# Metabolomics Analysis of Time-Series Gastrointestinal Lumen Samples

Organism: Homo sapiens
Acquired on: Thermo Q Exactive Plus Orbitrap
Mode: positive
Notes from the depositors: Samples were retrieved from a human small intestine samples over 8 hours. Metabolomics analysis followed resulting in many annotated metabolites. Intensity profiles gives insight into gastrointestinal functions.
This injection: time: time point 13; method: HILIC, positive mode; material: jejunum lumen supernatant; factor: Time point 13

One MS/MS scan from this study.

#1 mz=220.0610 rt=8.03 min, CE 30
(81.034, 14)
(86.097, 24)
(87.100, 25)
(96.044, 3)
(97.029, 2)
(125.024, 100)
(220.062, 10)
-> Ranked ion formulas (unconfirmed): C9H12F2NOS+ 0.62; C11H10NO4+ 0.38. Top candidate: [M+H]+ of C9H11F2NOS. Assuming C9H12F2NOS+: assigned ions: 125.024 C4H7F2S+, 86.097 C5H12N+, 81.034 C5H5O+.
